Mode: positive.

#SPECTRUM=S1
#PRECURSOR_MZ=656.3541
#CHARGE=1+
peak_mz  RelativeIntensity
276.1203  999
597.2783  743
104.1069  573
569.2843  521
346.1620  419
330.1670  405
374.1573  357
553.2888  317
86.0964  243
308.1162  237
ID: Fragments with one fitting formula: 104.1069 C5H14NO+, 86.0964 C5H12N+. Commonly read as 104.1069 (choline), 86.0964 (leucine or isoleucine immonium), though other structures fit. Formula candidates: C35H50N3O9+ (score 0.09, explains 97%). Retention time: 3.7 min.

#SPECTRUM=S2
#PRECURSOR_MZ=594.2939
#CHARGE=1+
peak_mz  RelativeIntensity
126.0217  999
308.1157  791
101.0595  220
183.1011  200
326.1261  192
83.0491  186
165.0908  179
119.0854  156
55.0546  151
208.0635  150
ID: Tentative composition C27H48NO11S+. Retention time: 3.7 min.
Fragment ions: 55.0546 C4H7+ | 83.0491 C5H7O+ | 101.0595 C5H9O2+ | 119.0854 C9H11+ | 126.0217 C2H8NO3S+ | 165.0908 C10H13O2+ | 183.1011 C10H15O3+ | 208.0635 C7H14NO4S+ | 308.1157 C12H22NO6S+ | 326.1261 C12H24NO7S+

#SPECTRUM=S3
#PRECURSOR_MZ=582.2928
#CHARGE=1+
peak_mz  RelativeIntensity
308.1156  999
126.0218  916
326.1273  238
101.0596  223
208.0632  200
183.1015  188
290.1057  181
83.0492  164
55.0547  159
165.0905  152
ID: Fragments with one fitting formula: 101.0596 C5H9O2+, 83.0492 C5H7O+, 55.0547 C4H7+. Retention time: 3.7 min.

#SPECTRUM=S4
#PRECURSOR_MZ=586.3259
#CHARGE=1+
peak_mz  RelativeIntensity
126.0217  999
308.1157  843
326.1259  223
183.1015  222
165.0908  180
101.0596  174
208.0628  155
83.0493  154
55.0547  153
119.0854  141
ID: Fragments with one fitting formula: 119.0854 C9H11+, 101.0596 C5H9O2+, 83.0493 C5H7O+, 55.0547 C4H7+. Retention time: 3.7 min.

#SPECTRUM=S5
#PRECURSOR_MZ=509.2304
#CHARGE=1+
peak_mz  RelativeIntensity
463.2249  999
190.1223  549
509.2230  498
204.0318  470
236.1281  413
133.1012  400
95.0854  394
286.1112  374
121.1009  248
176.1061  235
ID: Precursor loses CH2O2 to 463.2249. Formula candidates: C25H37N2O7S+ (score 0.59, explains 100%). The first would be C25H36N2O7S as [M+H]+. If C25H37N2O7S+: fragment formulas: 463.2249 C24H35N2O5S+, 286.1112 C13H20NO4S+, 236.1281 C13H18NO3+, 204.0318 C7H10NO4S+, 190.1223 C12H16NO+, 176.1061 C11H14NO+, 95.0854 C7H11+. Retention time: 3.7 min.

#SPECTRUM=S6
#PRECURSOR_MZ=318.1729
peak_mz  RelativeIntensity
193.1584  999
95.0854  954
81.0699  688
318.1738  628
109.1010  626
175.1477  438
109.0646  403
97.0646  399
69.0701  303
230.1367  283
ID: Likely formula C15H27NO4S ([M+H]+, ion C15H28NO4S+). Retention time: 3.7 min.
Fragment ions: 69.0701 C5H9+ | 81.0699 C6H9+ | 95.0854 C7H11+ | 97.0646 C6H9O+ | 109.0646 C7H9O+ | 109.1010 C8H13+ | 175.1477 C13H19+ | 193.1584 C13H21O+ | 318.1738 C15H28NO4S+ (precursor)

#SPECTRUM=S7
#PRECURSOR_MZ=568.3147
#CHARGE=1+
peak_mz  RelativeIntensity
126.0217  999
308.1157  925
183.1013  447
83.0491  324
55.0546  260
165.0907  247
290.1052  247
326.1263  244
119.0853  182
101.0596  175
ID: Formula candidates: C26H50NO10S+ (score 0.80, explains 100%). If C26H50NO10S+: assigned ions: 326.1263 C12H24NO7S+, 308.1157 C12H22NO6S+, 290.1052 C12H20NO5S+, 183.1013 C10H15O3+, 165.0907 C10H13O2+, 119.0853 C9H11+, 101.0596 C5H9O2+, 83.0491 C5H7O+, 55.0546 C4H7+. Retention time: 3.8 min.

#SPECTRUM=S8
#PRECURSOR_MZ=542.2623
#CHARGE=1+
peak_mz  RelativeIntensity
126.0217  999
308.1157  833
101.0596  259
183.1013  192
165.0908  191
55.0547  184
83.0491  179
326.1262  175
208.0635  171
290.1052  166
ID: Fragments with one fitting formula: 101.0596 C5H9O2+, 83.0491 C5H7O+, 55.0547 C4H7+. Formula candidates: C23H44NO11S+ (score 0.30, explains 100%). Retention time: 3.8 min.

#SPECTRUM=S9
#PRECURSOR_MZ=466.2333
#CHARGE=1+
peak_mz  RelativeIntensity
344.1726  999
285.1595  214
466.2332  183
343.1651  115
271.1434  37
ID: Formula candidates: C26H32N3O5+ (score 0.86, explains 93%). The first would be C26H31N3O5 as [M+H]+. If C26H32N3O5+: peaks explained: 343.1651 C19H23N2O4+, 285.1595 C17H21N2O2+. Retention time: 3.8 min.

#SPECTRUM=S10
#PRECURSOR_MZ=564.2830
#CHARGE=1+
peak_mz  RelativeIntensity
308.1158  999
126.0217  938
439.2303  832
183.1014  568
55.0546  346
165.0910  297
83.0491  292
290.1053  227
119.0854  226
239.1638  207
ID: Tentative composition C26H46NO10S+. Retention time: 3.8 min.
Fragment ions: 55.0546 C4H7+ | 83.0491 C5H7O+ | 119.0854 C9H11+ | 126.0217 C2H8NO3S+ | 165.0910 C10H13O2+ | 183.1014 C10H15O3+ | 239.1638 C14H23O3+ | 290.1053 C12H20NO5S+ | 308.1158 C12H22NO6S+ | 439.2303 C23H35O8+

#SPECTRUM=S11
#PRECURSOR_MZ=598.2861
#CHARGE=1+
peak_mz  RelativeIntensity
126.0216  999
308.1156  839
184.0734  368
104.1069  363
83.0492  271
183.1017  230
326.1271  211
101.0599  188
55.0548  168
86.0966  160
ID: Fragments with one fitting formula: 104.1069 C5H14NO+, 101.0599 C5H9O2+, 86.0966 C5H12N+, 83.0492 C5H7O+. Commonly read as 104.1069 (choline), though other structures fit. Formula candidates: C26H48NO12S+ (score 0.29, explains 91%). Retention time: 3.8 min.

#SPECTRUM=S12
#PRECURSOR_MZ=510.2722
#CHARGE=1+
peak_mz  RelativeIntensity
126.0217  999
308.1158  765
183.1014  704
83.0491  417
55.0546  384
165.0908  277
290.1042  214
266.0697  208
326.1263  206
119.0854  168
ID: Fragments with one fitting formula: 119.0854 C9H11+, 83.0491 C5H7O+, 55.0546 C4H7+. Formula candidates: C23H44NO9S+ (score 0.27, explains 100%). Retention time: 3.8 min.

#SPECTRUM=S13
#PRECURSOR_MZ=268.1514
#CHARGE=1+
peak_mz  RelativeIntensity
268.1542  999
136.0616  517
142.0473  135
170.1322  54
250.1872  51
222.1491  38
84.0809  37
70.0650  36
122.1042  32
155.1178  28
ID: Fragments with one fitting formula: 136.0616 C5H6N5+, 84.0809 C5H10N+, 70.0650 C4H8N+. Commonly read as 136.0616 (protonated adenine), though other structures fit. Retention time: 3.9 min.

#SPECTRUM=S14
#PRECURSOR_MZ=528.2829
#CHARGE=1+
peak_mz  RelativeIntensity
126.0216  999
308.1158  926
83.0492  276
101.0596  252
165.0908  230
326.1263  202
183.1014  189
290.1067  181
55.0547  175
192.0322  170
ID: Fragments with one fitting formula: 101.0596 C5H9O2+, 83.0492 C5H7O+, 55.0547 C4H7+. Formula candidates: C23H46NO10S+ (score 0.22, explains 96%). Retention time: 3.9 min.

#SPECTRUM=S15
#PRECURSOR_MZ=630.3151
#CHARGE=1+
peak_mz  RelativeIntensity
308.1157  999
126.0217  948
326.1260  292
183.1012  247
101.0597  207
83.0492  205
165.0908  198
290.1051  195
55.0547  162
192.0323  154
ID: Tentative composition C34H45N3NaO7+. Another ion of the same compound would help confirm this. Retention time: 3.9 min.
Fragment ions: 55.0547 C4H7+ | 83.0492 C5H7O+ | 101.0597 C5H9O2+ | 165.0908 C10H13O2+ | 183.1012 C10H15O3+ | 308.1157 C19H15N3Na+ | 326.1260 C19H17N3NaO+

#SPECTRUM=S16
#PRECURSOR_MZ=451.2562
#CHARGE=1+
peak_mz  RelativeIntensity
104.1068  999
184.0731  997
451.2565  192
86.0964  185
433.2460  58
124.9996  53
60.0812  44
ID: Fragments with one fitting formula: 104.1068 C5H14NO+, 86.0964 C5H12N+. Commonly read as 104.1068 (choline), though other structures fit. Formula candidates: C25H36N2NaO4+ (score 0.24, explains 100%). Retention time: 3.9 min.

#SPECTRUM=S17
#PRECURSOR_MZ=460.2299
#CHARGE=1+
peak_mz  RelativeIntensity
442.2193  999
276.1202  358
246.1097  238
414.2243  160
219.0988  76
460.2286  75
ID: Likely formula C23H35NO7 ([M+Na]+, ion C23H35NNaO7+). Retention time: 3.9 min.
Fragment ions: 219.0988 C11H16NaO3+ | 246.1097 C12H17NNaO3+ | 276.1202 C13H19NNaO4+ | 414.2243 C22H33NNaO5+ (CH2O2 lost) | 442.2193 C23H33NNaO6+ (H2O lost) | 460.2286 C23H35NNaO7+ (precursor)

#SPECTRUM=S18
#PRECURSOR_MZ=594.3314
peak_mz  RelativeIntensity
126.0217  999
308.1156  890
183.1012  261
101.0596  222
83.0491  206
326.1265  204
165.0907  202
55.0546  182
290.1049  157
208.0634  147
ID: Tentative composition C28H52NO10S+. Retention time: 3.9 min.
Fragment ions: 55.0546 C4H7+ | 83.0491 C5H7O+ | 101.0596 C5H9O2+ | 126.0217 C2H8NO3S+ | 165.0907 C10H13O2+ | 183.1012 C10H15O3+ | 208.0634 C7H14NO4S+ | 290.1049 C12H20NO5S+ | 308.1156 C12H22NO6S+ | 326.1265 C12H24NO7S+

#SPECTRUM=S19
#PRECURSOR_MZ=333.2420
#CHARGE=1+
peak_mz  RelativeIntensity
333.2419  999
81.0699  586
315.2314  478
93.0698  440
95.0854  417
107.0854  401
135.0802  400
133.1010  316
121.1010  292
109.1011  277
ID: Precursor loses H2O to 315.2314. Fragments with one fitting formula: 135.0802 C9H11O+, 109.1011 C8H13+, 107.0854 C8H11+, 95.0854 C7H11+, 93.0698 C7H9+, 81.0699 C6H9+. Retention time: 4.0 min.

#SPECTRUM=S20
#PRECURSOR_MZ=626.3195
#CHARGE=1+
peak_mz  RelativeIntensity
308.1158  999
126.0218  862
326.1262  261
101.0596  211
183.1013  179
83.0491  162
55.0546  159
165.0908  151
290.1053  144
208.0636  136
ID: Fragments with one fitting formula: 101.0596 C5H9O2+, 83.0491 C5H7O+, 55.0546 C4H7+. Retention time: 4.0 min.

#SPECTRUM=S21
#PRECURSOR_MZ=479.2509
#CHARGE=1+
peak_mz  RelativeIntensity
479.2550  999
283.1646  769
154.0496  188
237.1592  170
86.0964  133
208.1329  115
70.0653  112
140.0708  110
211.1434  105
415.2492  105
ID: Fragments with one fitting formula: 154.0496 C7H8NO3+, 140.0708 C7H10NO2+, 86.0964 C5H12N+, 70.0653 C4H8N+. Commonly read as 86.0964 (leucine or isoleucine immonium), though other structures fit. Retention time: 4.0 min.

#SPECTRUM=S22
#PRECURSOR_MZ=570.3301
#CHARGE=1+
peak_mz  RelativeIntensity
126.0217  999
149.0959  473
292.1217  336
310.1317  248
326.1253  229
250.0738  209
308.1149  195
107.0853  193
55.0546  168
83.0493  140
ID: Fragments with one fitting formula: 149.0959 C10H13O+, 107.0853 C8H11+, 83.0493 C5H7O+, 55.0546 C4H7+. Formula candidates: C26H52NO10S+ (score 0.09, explains 93%). Retention time: 4.0 min.

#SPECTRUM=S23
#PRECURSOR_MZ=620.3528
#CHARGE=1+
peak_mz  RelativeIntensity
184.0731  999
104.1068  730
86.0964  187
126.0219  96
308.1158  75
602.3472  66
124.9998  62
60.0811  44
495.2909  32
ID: Tentative composition C30H55NO10P+. This scan alone may not settle the call. Retention time: 4.0 min.
Fragment ions: 60.0811 C3H10N+ | 86.0964 C5H12N+ | 104.1068 C5H14NO+ | 124.9998 C2H6O4P+ | 184.0731 C5H15NO4P+

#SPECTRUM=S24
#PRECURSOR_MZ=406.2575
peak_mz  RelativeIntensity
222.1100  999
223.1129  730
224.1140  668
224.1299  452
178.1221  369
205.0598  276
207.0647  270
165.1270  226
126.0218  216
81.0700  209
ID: Fragments with one fitting formula: 165.1270 C11H17O+, 81.0700 C6H9+. Retention time: 4.0 min.

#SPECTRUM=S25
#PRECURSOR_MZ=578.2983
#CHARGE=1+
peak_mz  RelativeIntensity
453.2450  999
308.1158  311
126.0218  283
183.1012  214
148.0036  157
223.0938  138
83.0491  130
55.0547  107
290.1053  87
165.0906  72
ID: Fragments with one fitting formula: 83.0491 C5H7O+, 55.0547 C4H7+. Retention time: 4.0 min.

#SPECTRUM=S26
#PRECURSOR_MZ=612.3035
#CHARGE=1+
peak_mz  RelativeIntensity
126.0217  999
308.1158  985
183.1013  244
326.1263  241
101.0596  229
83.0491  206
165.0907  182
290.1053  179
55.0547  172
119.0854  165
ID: Formula candidates: C27H50NO12S+ (score 0.76, explains 100%). If C27H50NO12S+: fragments: 326.1263 C12H24NO7S+, 308.1158 C12H22NO6S+, 290.1053 C12H20NO5S+, 183.1013 C10H15O3+, 165.0907 C10H13O2+, 119.0854 C9H11+, 101.0596 C5H9O2+, 83.0491 C5H7O+, 55.0547 C4H7+. Retention time: 4.0 min.

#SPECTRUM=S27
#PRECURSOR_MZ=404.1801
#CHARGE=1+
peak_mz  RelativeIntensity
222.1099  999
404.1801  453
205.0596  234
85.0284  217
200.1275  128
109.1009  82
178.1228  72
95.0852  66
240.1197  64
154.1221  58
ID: Fragments with one fitting formula: 109.1009 C8H13+, 95.0852 C7H11+, 85.0284 C4H5O2+. Formula candidates: C16H32NNaO7P+ (score 0.17, explains 97%). Retention time: 4.0 min.

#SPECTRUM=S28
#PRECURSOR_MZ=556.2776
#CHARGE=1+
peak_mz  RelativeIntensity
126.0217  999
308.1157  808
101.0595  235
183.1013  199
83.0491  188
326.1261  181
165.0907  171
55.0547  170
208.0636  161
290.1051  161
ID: Formula candidates: C24H46NO11S+ (score 0.85, explains 100%). The first would be C24H42O11S as [M+NH4]+. If C24H46NO11S+: peaks explained: 326.1261 C12H24NO7S+, 308.1157 C12H22NO6S+, 290.1051 C12H20NO5S+, 208.0636 C7H14NO4S+, 183.1013 C10H15O3+, 165.0907 C10H13O2+, 101.0595 C5H9O2+, 83.0491 C5H7O+, 55.0547 C4H7+. Retention time: 4.1 min.

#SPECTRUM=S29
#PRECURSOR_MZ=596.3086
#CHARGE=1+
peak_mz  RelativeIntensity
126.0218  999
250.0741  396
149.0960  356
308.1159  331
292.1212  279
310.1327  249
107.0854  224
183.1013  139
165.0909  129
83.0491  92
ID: Formula candidates: C27H50NO11S+ (score 0.67, explains 100%). If C27H50NO11S+: fragments: 310.1327 C12H24NO6S+, 308.1159 C12H22NO6S+, 292.1212 C12H22NO5S+, 250.0741 C9H16NO5S+, 183.1013 C10H15O3+, 165.0909 C10H13O2+, 149.0960 C10H13O+, 107.0854 C8H11+, 83.0491 C5H7O+. Retention time: 4.1 min.

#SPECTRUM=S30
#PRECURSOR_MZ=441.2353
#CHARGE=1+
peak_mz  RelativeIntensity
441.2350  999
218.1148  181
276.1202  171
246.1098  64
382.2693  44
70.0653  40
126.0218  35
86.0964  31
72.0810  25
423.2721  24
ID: Likely formula C23H34N2O5 ([M+Na]+, ion C23H34N2NaO5+). Another ion of the same compound would help confirm this. Retention time: 4.1 min.
Fragment ions: 70.0653 C4H8N+ | 72.0810 C4H10N+ | 86.0964 C5H12N+ | 218.1148 C11H17NNaO2+ | 246.1098 C12H17NNaO3+ | 276.1202 C13H19NNaO4+ | 441.2350 C23H34N2NaO5+ (precursor)

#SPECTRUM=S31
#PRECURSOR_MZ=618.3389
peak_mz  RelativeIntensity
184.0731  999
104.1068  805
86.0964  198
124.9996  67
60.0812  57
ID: Likely formula C30H52NO10P ([M+H]+, ion C30H53NO10P+). Likely class: Glycerophospholipids. Retention time: 4.1 min.
Fragment ions: 60.0812 C3H10N+ | 86.0964 C5H12N+ | 104.1068 C5H14NO+ | 124.9996 C2H6O4P+ | 184.0731 C5H15NO4P+

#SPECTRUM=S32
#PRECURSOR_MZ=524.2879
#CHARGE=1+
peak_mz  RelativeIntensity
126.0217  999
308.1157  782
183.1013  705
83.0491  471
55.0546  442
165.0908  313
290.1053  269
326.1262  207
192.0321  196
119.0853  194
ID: Fragments with one fitting formula: 119.0853 C9H11+, 83.0491 C5H7O+, 55.0546 C4H7+. Formula candidates: C24H46NO9S+ (score 0.42, explains 100%). Retention time: 4.1 min.

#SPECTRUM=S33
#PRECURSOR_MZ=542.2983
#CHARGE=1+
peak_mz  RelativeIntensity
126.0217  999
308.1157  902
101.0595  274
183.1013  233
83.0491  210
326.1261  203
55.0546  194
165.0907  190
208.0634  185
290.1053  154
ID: Formula candidates: C24H48NO10S+ (score 0.82, explains 100%). If C24H48NO10S+: main product ions: 326.1261 C12H24NO7S+, 308.1157 C12H22NO6S+, 290.1053 C12H20NO5S+, 208.0634 C7H14NO4S+, 183.1013 C10H15O3+, 165.0907 C10H13O2+, 101.0595 C5H9O2+, 83.0491 C5H7O+, 55.0546 C4H7+. Retention time: 4.1 min.

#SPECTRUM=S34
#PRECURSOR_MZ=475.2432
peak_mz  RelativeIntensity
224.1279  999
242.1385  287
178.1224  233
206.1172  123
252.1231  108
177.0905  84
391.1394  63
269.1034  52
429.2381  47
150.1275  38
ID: Tentative composition C25H35N2O7+. Retention time: 4.1 min.
Fragment ions: 177.0905 C11H13O2+ | 178.1224 C11H16NO+ | 206.1172 C12H16NO2+ | 224.1279 C12H18NO3+ | 242.1385 C12H20NO4+ | 252.1231 C13H18NO4+ | 429.2381 C24H33N2O5+ (CH2O2 lost)

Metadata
Source given for the study: environmental samples
MS platform: Q Exactive
Method: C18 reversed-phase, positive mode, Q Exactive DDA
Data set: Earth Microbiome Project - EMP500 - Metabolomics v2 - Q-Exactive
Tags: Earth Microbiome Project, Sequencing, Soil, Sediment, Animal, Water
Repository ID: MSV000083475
